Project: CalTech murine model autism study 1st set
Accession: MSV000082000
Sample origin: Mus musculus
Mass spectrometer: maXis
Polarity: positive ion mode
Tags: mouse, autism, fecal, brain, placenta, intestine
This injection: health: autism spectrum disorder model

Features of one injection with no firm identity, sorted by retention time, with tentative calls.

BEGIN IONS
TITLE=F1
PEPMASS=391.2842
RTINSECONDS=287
107.086 7 C8H11+
119.084 7
131.084 9
145.100 8 C11H13+
147.116 10 C11H15+
159.116 8 C12H15+
161.132 9 C12H17+
199.149 9
201.162 7
213.162 8
247.168 10 C16H23O2+ (C8H16O2 lost)
319.245 7
337.253 15 C24H33O+ (3 H2O lost)
355.262 100 C24H35O2+ (2 H2O lost)
356.265 27
373.272 61 C24H37O3+ (H2O lost)
374.276 13
391.282 24 C24H39O4+ (precursor)
END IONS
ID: Likely 12-Ketolithocholic acid, CC(CCC(=O)O)C1CCC2C3CCC4CC(O)CCC4(C)C3CC(=O)C12C or a close isomer (C24H38O4, [M+H]+). Class: Steroids and steroid derivatives. Confidence 0.82.
Candidates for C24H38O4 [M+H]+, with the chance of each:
  12-Ketolithocholic acid, CC(CCC(=O)O)C1CCC2C3CCC4CC(O)CCC4(C)C3CC(=O)C12C 0.29
  CC(CCC(=O)O)C1CCC2C3CCC4CCCCC4(C)C3C(=O)C(O)C12C 0.07
  3beta-Hydroxy-11-oxo-5beta-cholan-24-oic Acid, CC(CCC(=O)O)C1CCC2C3CCC4CC(O)CCC4(C)C3C(=O)CC12C 0.04
  3a,7k-chenodeoxy-cholic-acid, CC(CCC(=O)O)C1CCC2C3C(=O)CC4CC(O)CCC4(C)C3CCC12C 0.04
  7beta-Hydroxy-12-oxo-5beta-cholan-24-oic Acid, CC(CCC(=O)O)C1CCC2C3C(O)CC4CCCCC4(C)C3CC(=O)C12C 0.04
  something else 0.52

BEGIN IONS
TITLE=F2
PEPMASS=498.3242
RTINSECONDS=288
108.045 27
171.121 7
211.144 8
295.209 10 C18H31OS+
319.242 23 C24H31+ (C3H17NO5S lost)
320.242 8 C16H34NO5+ (C11H14S lost)
337.250 39 C24H33O+ (C3H15NO4S lost)
355.263 7 C24H35O2+ (C3H13NO3S lost)
380.298 49 C23H42NOS+ (C4H6O4 lost)
381.299 11
398.302 21
444.292 30 C27H42NO2S+ (3 H2O lost)
445.289 8
462.304 35 C27H44NO3S+ (2 H2O lost)
463.308 13
480.315 46 C27H46NO4S+ (H2O lost)
481.321 12
498.325 100 C27H48NO5S+ (precursor)
END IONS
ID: Likely formula C27H47NO5S ([M+H]+, ion C27H48NO5S+). Class: Steroids and steroid derivatives. Confidence 0.84.
Candidates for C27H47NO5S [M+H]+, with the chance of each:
  CC(CCC(=O)NCCS(C)=O)C1CCC2C3C(O)CC4CC(O)CCC4(C)C3CC(O)C12C 0.48
  something else 0.52

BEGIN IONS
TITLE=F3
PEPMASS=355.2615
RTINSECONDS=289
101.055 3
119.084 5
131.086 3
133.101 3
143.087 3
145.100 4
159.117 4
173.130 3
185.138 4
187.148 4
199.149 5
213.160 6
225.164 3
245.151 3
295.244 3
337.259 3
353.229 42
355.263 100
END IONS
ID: Composition C24H35O2+; not identified further. This scan alone may not settle the call.

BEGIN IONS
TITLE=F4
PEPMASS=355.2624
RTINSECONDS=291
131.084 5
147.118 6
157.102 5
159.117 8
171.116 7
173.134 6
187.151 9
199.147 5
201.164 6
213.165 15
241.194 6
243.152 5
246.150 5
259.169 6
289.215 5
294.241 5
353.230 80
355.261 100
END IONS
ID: Best ion formula, uncertain: C24H35O2+. Possibly formed in the source.

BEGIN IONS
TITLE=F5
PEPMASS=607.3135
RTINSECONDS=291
166.087 40
273.159 12 C16H21N2O2+
289.152 18
291.170 15 C16H23N2O3+
299.138 44 C17H19N2O3+
301.154 11 C17H21N2O3+
318.159 11 C20H20N3O+
346.189 34 C22H24N3O+
348.204 16 C19H28N2O4+•
355.269 13 C18H35N4O3+
406.205 12
421.236 19 C27H33O4+ (C6H10N4O3 lost)
464.218 62
465.223 33 C26H31N3O5+•
466.236 17 C31H32NO3+ (C2H11N3O4 lost)
589.303 100
590.310 24
607.311 44 C33H43N4O7+ (precursor)
END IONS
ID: Best ion formula, uncertain: C33H43N4O7+. Confidence 0.74.

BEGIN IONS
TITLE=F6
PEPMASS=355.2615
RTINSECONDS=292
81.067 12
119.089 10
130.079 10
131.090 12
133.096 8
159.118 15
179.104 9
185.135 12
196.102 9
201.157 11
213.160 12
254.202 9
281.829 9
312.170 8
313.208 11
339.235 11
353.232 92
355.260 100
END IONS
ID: Best ion formula, uncertain: C24H35O2+. This scan alone may not settle the call. Some main peaks are unassigned, so the spectrum may be mixed.

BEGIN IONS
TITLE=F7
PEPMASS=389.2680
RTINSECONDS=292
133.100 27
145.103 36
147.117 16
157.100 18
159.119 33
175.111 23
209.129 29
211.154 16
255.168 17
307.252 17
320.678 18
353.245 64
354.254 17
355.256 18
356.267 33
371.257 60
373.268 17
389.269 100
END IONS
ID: Composition C24H37O4+; not identified further.

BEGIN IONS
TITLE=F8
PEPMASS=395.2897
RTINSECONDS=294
87.092 2 C4H11N2+
88.077 3
143.084 2
147.078 2
151.076 4
231.177 2
245.187 2
247.204 2 C17H27O+ (C5H12N2O3 lost)
255.175 2
273.186 3
275.188 2
330.242 7 C21H32NO2+ (CH7NO2 lost)
359.266 11
360.249 4
377.279 38 C22H37N2O3+ (H2O lost)
378.284 6
379.289 3
395.290 100 C22H39N2O4+ (precursor)
END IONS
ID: Best ion formula, uncertain: C22H39N2O4+. This scan alone may not settle the call. Confidence 0.79.

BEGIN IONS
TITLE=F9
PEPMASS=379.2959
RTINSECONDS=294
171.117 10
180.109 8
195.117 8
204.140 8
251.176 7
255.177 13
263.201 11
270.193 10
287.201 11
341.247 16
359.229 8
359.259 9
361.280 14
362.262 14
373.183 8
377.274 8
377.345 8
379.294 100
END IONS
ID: Best ion formula, uncertain: C22H39N2O3+. This scan alone may not settle the call.

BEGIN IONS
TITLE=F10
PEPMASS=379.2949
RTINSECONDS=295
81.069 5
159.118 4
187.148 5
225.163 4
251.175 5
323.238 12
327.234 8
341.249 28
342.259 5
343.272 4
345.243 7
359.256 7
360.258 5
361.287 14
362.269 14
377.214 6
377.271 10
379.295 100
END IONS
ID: Best ion formula, uncertain: C22H39N2O3+.

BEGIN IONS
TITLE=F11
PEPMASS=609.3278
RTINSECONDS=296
142.935 5
148.075 34 C9H10NO+
149.077 8
150.091 8 C9H12NO+
166.085 100 C7H10N4O+•
167.089 15
168.102 25 C9H14NO2+
217.061 24 C11H9N2O3+
273.158 17 C16H21N2O2+
291.169 50 C16H23N2O3+
292.177 10 C16H24N2O3+•
293.186 19 C16H25N2O3+
299.141 5 C22H19O+
357.142 6 C19H21N2O5+
481.213 6
606.323 6
607.312 50
609.335 20
END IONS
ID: Likely formula C33H44N4O7 ([M+H]+, ion C33H45N4O7+). Class: Tetrapyrroles and derivatives. Confidence 0.74.
Candidates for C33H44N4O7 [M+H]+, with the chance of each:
  CCC1=C(C)C(Cc2[nH]c(Cc3[nH]c(CC4NC(=O)C(C)=C4CCO)c(C)c3CCC(=O)O)c(CCC(=O)O)c2C)NC1=O 0.06
  CCC1C(=O)NC(Cc2[nH]c(Cc3[nH]c(C=C4NC(=O)C(C)C4CC)c(C)c3CCC(=O)O)c(CCC(=O)O)c2C)C1=CO 0.05
  CCC1=C(C)C(O)(Cc2[nH]c(Cc3[nH]c(C=C4NC(=O)C(C)C4CC)c(C)c3CCC(=O)O)c(CCC(=O)O)c2C)NC1=O 0.04
  something else 0.85

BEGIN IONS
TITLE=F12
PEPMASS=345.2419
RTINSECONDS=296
123.116 7 C9H15+
129.071 6
133.102 12
143.085 8 C11H11+
145.100 15 C11H13+
157.101 7 C12H13+ (C10H20O3 lost)
159.119 9
161.133 7
171.116 11 C13H15+ (C9H18O3 lost)
225.163 7 C17H21+ (C5H12O3 lost)
239.182 9
253.194 36 C19H25+ (C3H8O3 lost)
254.198 9
271.207 14
327.232 100 C22H31O2+ (H2O lost)
328.236 24
343.253 13
345.244 34 C22H33O3+ (precursor)
END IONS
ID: Composition C22H33O3+; not identified further. This scan alone may not settle the call. Confidence 0.97.
Candidates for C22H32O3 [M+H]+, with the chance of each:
  Medrysone, CC(=O)C1CCC2C3CC(C)C4=CC(=O)CCC4(C)C3C(O)CC12C 0.23
  CC1C(=O)OC2CC3C4CCC5CC(=O)CCC5(C)C4CCC3(C)C21 0.12
  CCC1CC2C3CCC4=CC(=O)CCC4C3CCC2(C)C1C(=O)CO 0.04
  something else 0.61

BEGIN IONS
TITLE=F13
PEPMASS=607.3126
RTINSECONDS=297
148.075 41 C9H10NO+
150.089 21 C7H10N4+•
166.086 100 C9H12NO2+
168.103 21
181.121 21 C11H17O2+
273.159 20 C16H21N2O2+
274.165 13 C13H24NO5+
291.172 56 C19H21N3+•
292.172 13
293.187 25 C19H23N3+•
299.145 20 C13H21N3O5+•
355.258 20 C19H35N2O4+
373.275 18 C27H35N+•
480.213 38
482.225 20 C26H32N3O6+ (C7H11NO lost)
587.283 21
605.309 16
607.313 62
END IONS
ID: Likely formula C33H42N4O7 ([M+H]+, ion C33H43N4O7+). This scan alone may not settle the call. Confidence 0.71.

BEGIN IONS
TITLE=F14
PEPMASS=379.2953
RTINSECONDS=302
123.116 2 C9H15+
147.080 4 C10H11O+
161.096 3 C11H13O+
163.075 3 C10H11O2+
171.115 2
175.075 3 C11H11O2+
175.111 2 C12H15O+
227.180 4
245.189 4 C17H25O+ (C5H14N2O2 lost)
273.185 6
290.215 2
341.248 9
344.258 12 C22H34NO2+ (H2O + NH3 lost)
345.263 3
359.257 5
361.285 48 C22H37N2O2+ (H2O lost)
362.286 8
379.295 100 C22H39N2O3+ (precursor)
END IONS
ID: Likely formula C22H38N2O3 ([M+H]+, ion C22H39N2O3+). Confidence 0.79.

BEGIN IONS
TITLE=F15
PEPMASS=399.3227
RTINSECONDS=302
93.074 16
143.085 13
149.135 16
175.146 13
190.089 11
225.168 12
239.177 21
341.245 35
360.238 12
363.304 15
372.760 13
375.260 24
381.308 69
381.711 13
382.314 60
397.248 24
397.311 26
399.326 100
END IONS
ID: By mass alone: 143.085 C11H11+. No confident formula. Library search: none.

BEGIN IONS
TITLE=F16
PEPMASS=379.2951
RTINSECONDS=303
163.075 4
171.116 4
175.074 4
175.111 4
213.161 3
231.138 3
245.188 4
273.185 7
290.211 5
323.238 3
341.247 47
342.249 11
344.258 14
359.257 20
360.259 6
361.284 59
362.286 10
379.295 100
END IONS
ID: Best ion formula, uncertain: C22H39N2O3+. This scan alone may not settle the call.

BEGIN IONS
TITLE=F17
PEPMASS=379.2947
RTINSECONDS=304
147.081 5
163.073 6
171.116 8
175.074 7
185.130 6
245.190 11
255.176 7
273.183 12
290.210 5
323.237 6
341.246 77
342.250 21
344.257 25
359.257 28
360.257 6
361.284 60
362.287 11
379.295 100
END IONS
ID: Best ion formula, uncertain: C22H39N2O3+. This scan alone may not settle the call.

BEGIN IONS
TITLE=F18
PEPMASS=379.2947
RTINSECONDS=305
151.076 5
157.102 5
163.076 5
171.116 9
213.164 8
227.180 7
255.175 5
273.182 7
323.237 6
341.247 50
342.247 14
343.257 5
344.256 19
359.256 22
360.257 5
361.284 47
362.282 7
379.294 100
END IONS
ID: Best ion formula, uncertain: C22H39N2O3+. This scan alone may not settle the call.

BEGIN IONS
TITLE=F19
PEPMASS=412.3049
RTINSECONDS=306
118.085 7 C5H12NO2+
133.099 8
171.117 8 C13H15+
185.134 13
213.164 7 C16H21+ (C7H21NO5 lost)
231.141 7
233.152 8
247.176 7
279.204 11
281.221 7
323.235 6 C23H31O+ (H11NO4 lost)
341.247 100 C23H33O2+ (H9NO3 lost)
342.253 24
343.255 6
359.259 48
360.256 13
377.274 9
395.271 7
END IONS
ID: Composition C23H42NO5+; not identified further. This scan alone may not settle the call. Confidence 0.93.

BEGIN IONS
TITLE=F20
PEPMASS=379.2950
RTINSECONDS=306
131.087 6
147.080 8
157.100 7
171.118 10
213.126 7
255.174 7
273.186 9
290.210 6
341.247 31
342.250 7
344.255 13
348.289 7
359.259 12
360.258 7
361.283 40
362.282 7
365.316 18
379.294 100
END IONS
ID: Best ion formula, uncertain: C22H39N2O3+.

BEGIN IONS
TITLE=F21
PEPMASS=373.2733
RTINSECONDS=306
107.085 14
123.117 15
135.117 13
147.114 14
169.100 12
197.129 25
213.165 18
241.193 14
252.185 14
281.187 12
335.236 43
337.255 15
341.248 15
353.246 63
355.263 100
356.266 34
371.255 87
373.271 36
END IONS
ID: Composition C24H37O3+; not identified further.

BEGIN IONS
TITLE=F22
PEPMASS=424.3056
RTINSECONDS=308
105.072 10
142.101 9
143.087 8
235.147 9
245.147 10
247.192 8
271.169 11
285.186 11
294.227 8 C14H32NO5+ (C10H10 lost)
299.201 12
335.235 61 C24H31O+ (H11NO4 lost)
353.247 100 C24H33O2+ (H9NO3 lost)
354.248 29
371.258 49 C24H35O3+ (2 H2O + NH3 lost)
379.674 9
389.270 56
407.259 11
422.314 11
END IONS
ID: Tentatively 7-Ketodeoxycholic acid, CC(CCC(=O)O)C1CCC2C3C(=O)CC4CC(O)CCC4(C)C3CC(O)C12C (C24H38O5, [M+NH4]+). Class: Steroids and steroid derivatives. Confidence 0.58.
Candidates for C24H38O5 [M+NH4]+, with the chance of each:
  7-Ketodeoxycholic acid, CC(CCC(=O)O)C1CCC2C3C(=O)CC4CC(O)CCC4(C)C3CC(O)C12C 0.58
  3beta,7alpha,12alpha-Trihydroxychol-5-en-24-oic Acid, CC(CCC(=O)O)C1CCC2C3C(O)C=C4CC(O)CCC4(C)C3CC(O)C12C 0.05
  CC(CCC(=O)O)C1CCC2C3C(=CC(O)C12C)C1(C)CCC(O)CC1CC3O 0.04
  3-Dehydrocholic acid, CC(CCC(=O)O)C1CCC2C3C(O)CC4CC(=O)CCC4(C)C3CC(O)C12C 0.03
  something else 0.30

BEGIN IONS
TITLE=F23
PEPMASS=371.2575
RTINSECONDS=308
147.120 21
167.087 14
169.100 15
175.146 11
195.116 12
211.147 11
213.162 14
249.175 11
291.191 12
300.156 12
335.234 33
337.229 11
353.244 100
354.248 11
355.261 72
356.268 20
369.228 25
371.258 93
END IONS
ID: Composition C24H35O3+; not identified further. Possibly formed in the source.

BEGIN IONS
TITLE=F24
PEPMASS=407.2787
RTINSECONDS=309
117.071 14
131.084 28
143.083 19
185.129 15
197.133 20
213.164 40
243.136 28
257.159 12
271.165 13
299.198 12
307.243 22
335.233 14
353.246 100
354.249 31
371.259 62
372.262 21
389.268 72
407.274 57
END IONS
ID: Precursor loses H2O to 389.268, 3 H2O to 353.246. No confident formula. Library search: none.

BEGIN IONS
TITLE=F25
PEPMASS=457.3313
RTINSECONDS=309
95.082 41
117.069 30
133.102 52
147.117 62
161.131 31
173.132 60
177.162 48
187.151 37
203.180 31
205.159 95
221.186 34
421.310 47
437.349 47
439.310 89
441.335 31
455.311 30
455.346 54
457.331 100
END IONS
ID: Best ion formula, uncertain: C29H45O4+. Some main peaks are unassigned, so the spectrum may be mixed.
